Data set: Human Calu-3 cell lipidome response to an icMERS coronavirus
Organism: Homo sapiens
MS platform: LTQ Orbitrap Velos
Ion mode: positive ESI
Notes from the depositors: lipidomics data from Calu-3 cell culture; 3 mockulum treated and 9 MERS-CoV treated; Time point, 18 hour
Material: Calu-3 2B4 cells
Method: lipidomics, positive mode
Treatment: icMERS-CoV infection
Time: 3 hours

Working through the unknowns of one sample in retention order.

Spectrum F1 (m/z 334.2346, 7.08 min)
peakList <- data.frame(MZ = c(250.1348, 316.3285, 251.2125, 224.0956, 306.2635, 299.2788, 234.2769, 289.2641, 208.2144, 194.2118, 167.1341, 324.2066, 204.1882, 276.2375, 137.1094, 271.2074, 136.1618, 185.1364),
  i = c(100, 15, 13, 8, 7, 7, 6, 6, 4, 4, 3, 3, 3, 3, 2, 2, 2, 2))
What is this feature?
The ion is C18H33NNaO3+. Another ion of the same compound would help confirm this. Much of the strong signal is not assigned to this ion.

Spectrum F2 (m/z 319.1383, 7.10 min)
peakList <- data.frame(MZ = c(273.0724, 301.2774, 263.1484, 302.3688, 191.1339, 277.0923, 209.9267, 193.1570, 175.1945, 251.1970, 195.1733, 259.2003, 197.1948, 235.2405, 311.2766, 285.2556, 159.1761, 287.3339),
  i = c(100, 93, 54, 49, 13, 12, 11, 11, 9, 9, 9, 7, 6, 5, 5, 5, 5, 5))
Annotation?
Tentative composition C14H23O8+. Another ion of the same compound would help confirm this. Much of the strong signal is not assigned to this ion.

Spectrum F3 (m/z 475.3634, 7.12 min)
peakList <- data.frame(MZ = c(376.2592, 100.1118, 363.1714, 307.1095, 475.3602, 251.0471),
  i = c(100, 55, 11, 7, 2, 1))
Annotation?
Small ions: 100.1118 C6H14N+. Ranked ion formulas (unconfirmed): C27H47N4O3+ (76% of fragment height).

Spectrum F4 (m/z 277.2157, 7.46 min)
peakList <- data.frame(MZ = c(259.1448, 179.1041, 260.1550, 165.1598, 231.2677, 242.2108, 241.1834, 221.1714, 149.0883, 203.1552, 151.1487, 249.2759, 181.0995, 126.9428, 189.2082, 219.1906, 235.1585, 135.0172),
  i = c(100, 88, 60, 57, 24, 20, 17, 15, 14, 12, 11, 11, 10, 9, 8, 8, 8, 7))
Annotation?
The ion is C18H29O2+. This scan alone may not settle the call. Much of the strong signal is not assigned to this ion.

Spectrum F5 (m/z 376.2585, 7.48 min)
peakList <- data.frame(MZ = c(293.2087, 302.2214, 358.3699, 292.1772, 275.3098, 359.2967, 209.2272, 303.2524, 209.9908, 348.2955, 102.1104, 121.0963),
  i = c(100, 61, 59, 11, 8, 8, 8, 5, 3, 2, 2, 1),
  ion = c("C16H27N3O2+•", "C18H28N3O+ (loss of C3H6O2)", NA, "C16H24N2O3+•", NA, NA, "C15H29+", NA, NA, NA, NA, NA))
What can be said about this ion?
Tentative composition C21H34N3O3+. Another ion of the same compound would help confirm this. Estimated probability 0.87.

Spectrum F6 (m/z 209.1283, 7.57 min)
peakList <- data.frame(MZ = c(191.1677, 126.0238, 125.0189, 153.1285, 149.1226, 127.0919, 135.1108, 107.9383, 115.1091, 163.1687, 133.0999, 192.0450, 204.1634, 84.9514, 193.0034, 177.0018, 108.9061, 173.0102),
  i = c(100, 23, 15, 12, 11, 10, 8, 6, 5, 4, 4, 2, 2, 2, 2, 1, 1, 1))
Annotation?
The ion is C11H17N2O2+. This scan alone may not settle the call. Much of the strong signal is not assigned to this ion.

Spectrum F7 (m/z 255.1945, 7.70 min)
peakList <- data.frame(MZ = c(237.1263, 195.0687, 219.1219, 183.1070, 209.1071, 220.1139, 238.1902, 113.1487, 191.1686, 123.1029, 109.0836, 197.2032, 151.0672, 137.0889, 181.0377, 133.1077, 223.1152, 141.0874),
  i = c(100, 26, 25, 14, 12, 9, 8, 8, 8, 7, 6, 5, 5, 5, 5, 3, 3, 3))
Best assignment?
The ion is C15H27O3+. This scan alone may not settle the call. Much of the strong signal is not assigned to this ion.

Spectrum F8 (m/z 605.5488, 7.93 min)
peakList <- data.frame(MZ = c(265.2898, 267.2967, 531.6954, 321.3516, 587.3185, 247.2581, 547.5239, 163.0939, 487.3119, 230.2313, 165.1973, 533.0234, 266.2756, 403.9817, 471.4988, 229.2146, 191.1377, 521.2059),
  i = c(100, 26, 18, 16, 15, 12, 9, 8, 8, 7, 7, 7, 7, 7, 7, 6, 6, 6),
  ion = c("C19H37+", NA, NA, "C23H45+", NA, NA, NA, NA, NA, NA, NA, NA, NA, NA, NA, NA, NA, NA))
What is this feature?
Tentative composition C39H73O4+. Estimated probability 0.55.

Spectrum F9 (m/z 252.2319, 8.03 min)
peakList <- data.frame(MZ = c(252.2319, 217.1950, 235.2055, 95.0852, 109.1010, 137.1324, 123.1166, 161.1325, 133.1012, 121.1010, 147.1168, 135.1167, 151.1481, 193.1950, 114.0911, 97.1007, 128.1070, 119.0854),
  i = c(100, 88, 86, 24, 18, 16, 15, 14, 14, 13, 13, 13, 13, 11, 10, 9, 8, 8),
  ion = c("C16H30NO+ (precursor)", "C16H25+ (loss of H2O + NH3)", "C16H27O+ (loss of NH3)", "C7H11+", "C8H13+", "C10H17+", "C9H15+", NA, "C10H13+", "C9H13+", NA, "C10H15+", "C11H19+", "C14H25+ (loss of C2H5NO)", "C6H12NO+", "C7H13+", "C7H14NO+", "C9H11+"))
What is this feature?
Ion C16H30NO+, likely [M+H]+ of C16H29NO; structure open. Estimated probability 0.85.

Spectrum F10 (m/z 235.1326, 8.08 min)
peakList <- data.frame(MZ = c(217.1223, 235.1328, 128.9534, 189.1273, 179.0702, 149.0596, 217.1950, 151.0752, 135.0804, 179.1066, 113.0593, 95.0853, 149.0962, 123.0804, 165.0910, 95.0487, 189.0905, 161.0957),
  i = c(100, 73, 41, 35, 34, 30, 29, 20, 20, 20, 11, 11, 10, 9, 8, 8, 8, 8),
  ion = c("C14H17O2+ (loss of H2O)", "C14H19O3+ (precursor)", NA, "C13H17O+ (loss of CH2O2)", "C10H11O3+ (loss of C4H8)", "C9H9O2+ (loss of C5H10O)", NA, "C9H11O2+ (loss of C5H8O)", "C9H11O+", "C11H15O2+ (loss of C3H4O)", "C6H9O2+", "C7H11+", "C10H13O+ (loss of C4H6O2)", "C8H11O+", "C10H13O2+ (loss of C4H6O)", "C6H7O+", "C12H13O2+ (loss of C2H6O)", "C11H13O+ (loss of C3H6O2)"))
Identity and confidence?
Ion C14H19O3+, likely [M+H]+ of C14H18O3; structure open. Estimated probability 0.87.

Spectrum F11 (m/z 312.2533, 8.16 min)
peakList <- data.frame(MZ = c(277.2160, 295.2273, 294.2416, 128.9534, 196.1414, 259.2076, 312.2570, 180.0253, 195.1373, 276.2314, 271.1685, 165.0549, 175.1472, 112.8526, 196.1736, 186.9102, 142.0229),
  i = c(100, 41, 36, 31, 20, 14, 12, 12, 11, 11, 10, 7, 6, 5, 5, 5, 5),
  ion = c("C18H29O2+ (loss of H2O + NH3)", "C18H31O3+ (loss of NH3)", "C18H32NO2+ (loss of H2O)", NA, NA, NA, NA, NA, "C12H19O2+", "C18H30NO+ (loss of 2 H2O)", NA, NA, NA, NA, NA, NA, NA))
Best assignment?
Tentative composition C18H34NO3+. Another ion of the same compound would help confirm this. Estimated probability 0.69.

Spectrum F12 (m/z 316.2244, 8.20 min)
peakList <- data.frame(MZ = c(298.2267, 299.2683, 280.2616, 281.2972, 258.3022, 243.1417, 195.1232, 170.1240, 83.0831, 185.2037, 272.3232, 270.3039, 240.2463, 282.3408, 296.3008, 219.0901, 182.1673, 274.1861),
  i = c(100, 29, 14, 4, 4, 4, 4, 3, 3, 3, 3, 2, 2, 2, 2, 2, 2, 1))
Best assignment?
Tentative composition C18H31NNaO2+. Another ion of the same compound would help confirm this. Much of the strong signal is not assigned to this ion.

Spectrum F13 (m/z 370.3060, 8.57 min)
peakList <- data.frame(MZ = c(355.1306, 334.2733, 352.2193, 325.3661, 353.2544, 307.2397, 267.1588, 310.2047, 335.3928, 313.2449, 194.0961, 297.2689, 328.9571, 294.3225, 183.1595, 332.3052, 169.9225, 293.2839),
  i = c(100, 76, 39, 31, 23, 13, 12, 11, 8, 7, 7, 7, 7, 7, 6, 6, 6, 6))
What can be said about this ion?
The ion is C20H40N3O3+. This scan alone may not settle the call. Much of the strong signal is not assigned to this ion.

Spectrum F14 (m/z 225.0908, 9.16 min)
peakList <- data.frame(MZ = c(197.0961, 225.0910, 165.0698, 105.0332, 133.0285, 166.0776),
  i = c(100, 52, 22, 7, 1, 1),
  ion = c("C14H13O+ (loss of CO)", "C15H13O2+ (precursor)", "C13H9+ (loss of C2H4O2)", "C7H5O+", NA, NA))
What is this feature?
Tentatively methyl 2-hydroxy-2,2-diphenylacetate, COC(=O)C(O)(c1ccccc1)c1ccccc1 (C15H14O3, [M+H-H2O]+). Estimated probability 0.69.
Candidates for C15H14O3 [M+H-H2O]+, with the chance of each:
methyl 2-hydroxy-2,2-diphenylacetate, COC(=O)C(O)(c1ccccc1)c1ccccc1 (0.69)
other (0.31)

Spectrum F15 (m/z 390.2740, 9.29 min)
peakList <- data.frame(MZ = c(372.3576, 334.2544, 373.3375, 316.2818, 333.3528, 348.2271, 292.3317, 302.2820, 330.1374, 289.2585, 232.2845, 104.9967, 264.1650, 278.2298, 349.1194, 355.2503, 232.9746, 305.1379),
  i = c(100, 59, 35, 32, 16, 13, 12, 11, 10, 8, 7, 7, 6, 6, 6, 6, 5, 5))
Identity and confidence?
Tentative composition C22H36N3O3+. Another ion of the same compound would help confirm this. Much of the strong signal is not assigned to this ion.

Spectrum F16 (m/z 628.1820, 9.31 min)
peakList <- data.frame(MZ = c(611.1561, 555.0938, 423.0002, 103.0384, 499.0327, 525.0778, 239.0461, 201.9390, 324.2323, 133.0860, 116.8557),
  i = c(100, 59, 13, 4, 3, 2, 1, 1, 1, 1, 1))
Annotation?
Neutral losses: NH3 to 611.1561. Ranked ion formulas (unconfirmed): C25H35NNaO16+ (89% of fragment height).

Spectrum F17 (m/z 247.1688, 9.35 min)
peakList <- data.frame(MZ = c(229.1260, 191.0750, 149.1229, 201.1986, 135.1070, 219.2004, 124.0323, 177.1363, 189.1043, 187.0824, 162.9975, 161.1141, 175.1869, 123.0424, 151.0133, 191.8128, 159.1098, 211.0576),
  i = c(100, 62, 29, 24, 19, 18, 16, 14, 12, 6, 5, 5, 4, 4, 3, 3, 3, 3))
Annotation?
The ion is C16H23O2+. This scan alone may not settle the call. Much of the strong signal is not assigned to this ion.

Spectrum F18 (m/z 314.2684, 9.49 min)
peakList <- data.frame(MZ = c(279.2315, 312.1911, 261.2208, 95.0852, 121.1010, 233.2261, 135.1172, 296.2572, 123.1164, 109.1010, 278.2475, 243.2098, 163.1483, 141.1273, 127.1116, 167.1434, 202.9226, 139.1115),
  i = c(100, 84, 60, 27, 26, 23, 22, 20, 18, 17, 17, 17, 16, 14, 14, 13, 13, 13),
  ion = c("C18H31O2+ (loss of H2O + NH3)", NA, "C18H29O+ (loss of 2 H2O + NH3)", "C7H11+", "C9H13+", "C17H29+ (loss of CH7NO3)", "C10H15+", "C18H34NO2+ (loss of H2O)", "C9H15+", "C8H13+", "C18H32NO+ (loss of 2 H2O)", "C18H27+ (loss of H9NO3)", "C12H19+", "C9H17O+", "C8H15O+", "C11H19O+", NA, "C9H15O+"))
What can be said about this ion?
Ion C18H36NO3+, likely [M+NH4]+ of C18H32O3; structure open. Estimated probability 0.86.

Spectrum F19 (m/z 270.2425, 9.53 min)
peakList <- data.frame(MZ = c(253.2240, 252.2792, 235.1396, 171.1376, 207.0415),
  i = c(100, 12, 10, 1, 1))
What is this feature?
Tentative composition C16H32NO2+. Much of the strong signal is not assigned to this ion.

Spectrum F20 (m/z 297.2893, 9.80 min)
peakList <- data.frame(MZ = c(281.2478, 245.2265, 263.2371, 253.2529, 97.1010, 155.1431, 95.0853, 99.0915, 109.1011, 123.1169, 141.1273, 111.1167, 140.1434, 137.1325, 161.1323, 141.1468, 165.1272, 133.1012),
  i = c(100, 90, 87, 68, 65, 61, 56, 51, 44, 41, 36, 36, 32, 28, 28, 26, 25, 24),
  ion = c(NA, NA, NA, "C17H33O+ (loss of CH4N2)", "C7H13+", "C10H19O+", "C7H11+", "C5H11N2+", "C8H13+", "C9H15+", "C9H17O+", "C8H15+", "C9H18N+", "C10H17+", "C12H17+", NA, NA, "C10H13+"))
Annotation?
Ion C18H37N2O+, likely [M+H]+ of C18H36N2O; structure open. This scan alone may not settle the call. Estimated probability 0.80.
Candidates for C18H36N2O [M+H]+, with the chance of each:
N-(2,2,6,6-tetramethylpiperidin-4-yl)nonanamide, CCCCCCCCC(=O)NC1CC(C)(C)NC(C)(C)C1 (0.15)
CC1(C)CC(OC2CC(C)(C)NC(C)(C)C2)CC(C)(C)N1 (0.13)
CC1(C)CCCC(C)(C)N1N1C(C)(C)CC(O)CC1(C)C (0.09)
other (0.63)

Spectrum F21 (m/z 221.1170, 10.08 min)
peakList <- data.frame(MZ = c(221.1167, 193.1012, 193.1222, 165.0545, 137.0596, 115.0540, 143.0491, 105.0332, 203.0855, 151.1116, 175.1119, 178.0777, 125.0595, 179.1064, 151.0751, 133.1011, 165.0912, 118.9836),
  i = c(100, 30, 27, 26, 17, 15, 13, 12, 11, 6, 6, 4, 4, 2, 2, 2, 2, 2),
  ion = c("C13H17O3+ (precursor)", NA, "C12H17O2+ (loss of CO)", "C9H9O3+ (loss of C4H8)", "C8H9O2+ (loss of C5H8O)", "C9H7+", "C10H7O+ (loss of C3H10O2)", "C7H5O+", NA, "C10H15O+ (loss of C3H2O2)", "C12H15O+ (loss of CH2O2)", NA, "C7H9O2+ (loss of C6H8O)", "C11H15O2+ (loss of C2H2O)", "C9H11O2+ (loss of C4H6O)", "C10H13+ (loss of C3H4O3)", "C10H13O2+ (loss of C3H4O)", NA))
Best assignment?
Ion C13H17O3+, likely [M+H]+ of C13H16O3; structure open. Estimated probability 0.73.
Candidates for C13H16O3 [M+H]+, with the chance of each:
8-methoxy-2,2-dimethyl-3,4-dihydrochromene-6-carbaldehyde, COc1cc(C=O)cc2c1OC(C)(C)CC2 (0.28)
other (0.72)

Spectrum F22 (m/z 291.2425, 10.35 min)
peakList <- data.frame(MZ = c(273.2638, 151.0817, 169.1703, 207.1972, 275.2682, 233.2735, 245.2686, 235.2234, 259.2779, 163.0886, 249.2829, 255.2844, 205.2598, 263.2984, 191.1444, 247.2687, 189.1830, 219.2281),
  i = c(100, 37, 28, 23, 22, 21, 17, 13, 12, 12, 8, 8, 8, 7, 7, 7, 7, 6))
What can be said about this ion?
Tentative composition C18H31N2O+. This scan alone may not settle the call. Much of the strong signal is not assigned to this ion.

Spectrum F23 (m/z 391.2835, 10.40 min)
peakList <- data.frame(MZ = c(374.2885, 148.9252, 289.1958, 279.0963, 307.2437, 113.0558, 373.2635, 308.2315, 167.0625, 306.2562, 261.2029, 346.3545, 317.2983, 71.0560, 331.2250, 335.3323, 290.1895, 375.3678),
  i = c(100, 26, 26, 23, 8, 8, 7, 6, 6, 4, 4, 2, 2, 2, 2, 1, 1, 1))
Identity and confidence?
Tentative composition C24H39O4+. This scan alone may not settle the call. Much of the strong signal is not assigned to this ion.

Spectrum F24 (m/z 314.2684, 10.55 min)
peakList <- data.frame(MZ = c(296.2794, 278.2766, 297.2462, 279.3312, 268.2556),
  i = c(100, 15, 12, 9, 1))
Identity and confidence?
Tentative composition C18H36NO3+. Much of the strong signal is not assigned to this ion.

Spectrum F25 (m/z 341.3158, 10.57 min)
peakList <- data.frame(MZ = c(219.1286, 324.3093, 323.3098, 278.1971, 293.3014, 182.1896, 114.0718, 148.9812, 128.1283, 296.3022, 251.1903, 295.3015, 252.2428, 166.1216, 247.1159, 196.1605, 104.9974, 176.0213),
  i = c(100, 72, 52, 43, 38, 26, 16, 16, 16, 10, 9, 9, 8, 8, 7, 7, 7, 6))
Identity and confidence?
Tentative composition C20H41N2O2+. Much of the strong signal is not assigned to this ion.
